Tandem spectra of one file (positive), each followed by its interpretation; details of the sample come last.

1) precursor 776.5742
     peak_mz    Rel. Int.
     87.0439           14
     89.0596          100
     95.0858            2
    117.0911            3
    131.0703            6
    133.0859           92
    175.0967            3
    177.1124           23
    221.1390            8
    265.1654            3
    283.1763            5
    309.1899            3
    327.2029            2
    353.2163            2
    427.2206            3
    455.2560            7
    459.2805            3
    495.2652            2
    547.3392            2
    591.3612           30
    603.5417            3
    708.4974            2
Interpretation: Best ion formula, uncertain: C38H82NO14+. Class: Organooxygen compounds. Confidence 0.50. Retention time: 13.4 min.
Possible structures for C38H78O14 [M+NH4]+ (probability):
CCCCCCCCCCCCOCCOCCOCCOCCOCCOCCOCCOCCOCCOCCOCCOCCOCCO, p=42%
other, p=58%
Peak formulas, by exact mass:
87.0439 C4H7O2+
89.0596 C4H9O2+
131.0703 C6H11O3+
133.0859 C6H13O3+
177.1124 C8H17O4+
221.1390 C10H21O5+
283.1763 C12H27O7+

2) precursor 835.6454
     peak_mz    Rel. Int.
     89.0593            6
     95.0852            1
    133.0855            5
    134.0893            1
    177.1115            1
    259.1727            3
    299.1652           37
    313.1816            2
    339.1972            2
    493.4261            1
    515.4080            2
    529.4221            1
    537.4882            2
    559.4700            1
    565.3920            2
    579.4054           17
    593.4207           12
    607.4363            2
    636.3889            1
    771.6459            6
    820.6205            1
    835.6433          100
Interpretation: Best ion formula, uncertain: C44H92NaO12+. Another ion of the same compound would help confirm this. Confidence 0.59. Retention time: 13.4 min.
Peak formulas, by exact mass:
299.1652 C19H23O3+
835.6433 precursor

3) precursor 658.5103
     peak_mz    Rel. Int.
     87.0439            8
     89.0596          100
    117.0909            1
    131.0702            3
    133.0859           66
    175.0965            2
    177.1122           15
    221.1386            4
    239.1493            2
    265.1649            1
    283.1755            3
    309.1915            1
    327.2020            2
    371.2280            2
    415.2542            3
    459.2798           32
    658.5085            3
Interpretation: Likely formula C33H68O11 ([M+NH4]+, ion C33H72NO11+). Class: Organooxygen compounds. Confidence 0.78. Retention time: 13.5 min.
Possible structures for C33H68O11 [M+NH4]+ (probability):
C13-Alcohol-10-ethoxylate, CCCCCCCCCCCCCOCCOCCOCCOCCOCCOCCOCCOCCOCCOCCO, p=23%
CCCCCCCCCCCC(C)OCCOCCOCCOCCOCCOCCOCCOCCOCCOCCO, p=20%
CC(C)CCCCCCCCCCOCCOCCOCCOCCOCCOCCOCCOCCOCCOCCO, p=5%
other, p=52%
Peak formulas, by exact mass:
87.0439 C4H7O2+
89.0596 C4H9O2+
133.0859 C6H13O3+
177.1122 C8H17O4+
459.2798 C20H43O11+
658.5085 precursor

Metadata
Species: Escherichia coli
Instrument: Orbitrap ID-X
Study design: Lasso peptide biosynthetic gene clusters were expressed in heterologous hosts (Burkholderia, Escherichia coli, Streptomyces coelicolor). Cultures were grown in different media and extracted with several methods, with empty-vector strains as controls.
This injection: extract: methanol pellet extraction; method: Orbitrap ID-X LC-MS/MS; medium: LB
Title: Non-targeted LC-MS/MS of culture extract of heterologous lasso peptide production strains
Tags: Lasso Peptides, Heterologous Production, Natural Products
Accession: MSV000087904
